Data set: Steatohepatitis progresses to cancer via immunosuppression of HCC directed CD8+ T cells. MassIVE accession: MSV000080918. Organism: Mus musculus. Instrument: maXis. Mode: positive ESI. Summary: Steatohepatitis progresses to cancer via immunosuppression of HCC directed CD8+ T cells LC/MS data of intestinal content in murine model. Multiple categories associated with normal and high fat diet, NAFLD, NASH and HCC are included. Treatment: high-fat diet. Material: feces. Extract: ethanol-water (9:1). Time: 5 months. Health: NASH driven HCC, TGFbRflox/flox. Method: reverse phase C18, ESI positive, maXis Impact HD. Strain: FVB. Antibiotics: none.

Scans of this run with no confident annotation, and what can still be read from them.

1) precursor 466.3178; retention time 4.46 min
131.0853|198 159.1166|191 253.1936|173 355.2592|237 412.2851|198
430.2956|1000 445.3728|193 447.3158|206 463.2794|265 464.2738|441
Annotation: Fragments with one fitting formula: 159.1166 C12H15+, 131.0853 C10H11+.

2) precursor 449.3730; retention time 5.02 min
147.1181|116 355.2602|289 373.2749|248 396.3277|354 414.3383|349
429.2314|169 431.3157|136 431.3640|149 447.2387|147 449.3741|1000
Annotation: Best ion formula, uncertain: C27H49N2O3+.

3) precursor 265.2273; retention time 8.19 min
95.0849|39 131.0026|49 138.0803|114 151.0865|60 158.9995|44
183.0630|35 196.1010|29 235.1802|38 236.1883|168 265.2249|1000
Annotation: Fragments with one fitting formula: 151.0865 C8H11N2O+, 95.0849 C7H11+.

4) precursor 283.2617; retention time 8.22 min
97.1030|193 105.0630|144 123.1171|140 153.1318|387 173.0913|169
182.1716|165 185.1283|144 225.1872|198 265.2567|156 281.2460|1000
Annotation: Best ion formula, uncertain: C18H35O2+. Much of the strong signal is not assigned to this ion.

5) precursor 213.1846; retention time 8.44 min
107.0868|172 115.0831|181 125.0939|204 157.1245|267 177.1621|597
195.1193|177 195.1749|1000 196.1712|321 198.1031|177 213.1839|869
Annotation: Likely formula C13H24O2 ([M+H]+, ion C13H25O2+).

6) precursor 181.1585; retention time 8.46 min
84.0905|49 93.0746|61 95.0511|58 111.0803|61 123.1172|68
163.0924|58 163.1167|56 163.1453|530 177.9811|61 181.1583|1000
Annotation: Likely formula C12H20O ([M+H]+, ion C12H21O+).

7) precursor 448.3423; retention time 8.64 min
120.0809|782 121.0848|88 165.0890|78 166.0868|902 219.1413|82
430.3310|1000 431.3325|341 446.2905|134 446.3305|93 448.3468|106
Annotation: Precursor loses H2O to 430.3310. Candidate ion formulas, none certain: C27H46NO4+ (40% of fragment height). Top candidate: [M+H]+ of C27H45NO4. Under C27H46NO4+: fragments: 430.3310 C27H44NO3+, 166.0868 C9H12NO2+, 120.0809 C8H10N+. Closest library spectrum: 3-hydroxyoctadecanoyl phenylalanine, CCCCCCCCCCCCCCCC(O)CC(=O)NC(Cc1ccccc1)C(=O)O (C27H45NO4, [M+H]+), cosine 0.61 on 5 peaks; too weak to name it.

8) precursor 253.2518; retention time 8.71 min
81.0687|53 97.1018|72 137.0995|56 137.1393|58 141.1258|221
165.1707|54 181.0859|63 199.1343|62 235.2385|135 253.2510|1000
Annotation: Best ion formula, uncertain: C17H33O+. May be an in-source fragment.

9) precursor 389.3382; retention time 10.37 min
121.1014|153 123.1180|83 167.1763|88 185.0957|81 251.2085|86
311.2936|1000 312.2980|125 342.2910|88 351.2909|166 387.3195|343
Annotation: Fragments with one fitting formula: 121.1014 C9H13+.

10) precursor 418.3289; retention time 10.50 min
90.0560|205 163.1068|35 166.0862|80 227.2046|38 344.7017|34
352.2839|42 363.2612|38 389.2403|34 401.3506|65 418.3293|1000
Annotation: Best ion formula, uncertain: C26H44NO3+. This scan alone may not settle the call.

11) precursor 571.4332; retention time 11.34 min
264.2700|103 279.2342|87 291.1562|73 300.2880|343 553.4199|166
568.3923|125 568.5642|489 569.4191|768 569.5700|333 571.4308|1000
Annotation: No confident match or formula.

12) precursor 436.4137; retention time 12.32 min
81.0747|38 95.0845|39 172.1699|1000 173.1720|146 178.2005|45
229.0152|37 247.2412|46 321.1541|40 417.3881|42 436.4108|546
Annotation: Candidate ion formulas, none certain: C28H54NO2+ (31% of fragment height). Under C28H54NO2+: fragments: 247.2412 C18H31+, 172.1699 C10H22NO+.

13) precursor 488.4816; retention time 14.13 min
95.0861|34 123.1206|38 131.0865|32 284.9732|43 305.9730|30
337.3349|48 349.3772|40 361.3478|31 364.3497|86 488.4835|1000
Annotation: Best ion formula, uncertain: C33H62NO+. This scan alone may not settle the call.

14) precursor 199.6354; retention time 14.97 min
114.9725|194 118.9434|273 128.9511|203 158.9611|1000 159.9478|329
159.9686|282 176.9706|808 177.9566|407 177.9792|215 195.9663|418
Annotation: Likely inorganic or metal-containing ion.

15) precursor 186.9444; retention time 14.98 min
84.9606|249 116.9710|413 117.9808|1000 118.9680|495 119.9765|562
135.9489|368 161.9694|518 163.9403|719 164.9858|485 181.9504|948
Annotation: Likely inorganic or metal-containing ion.
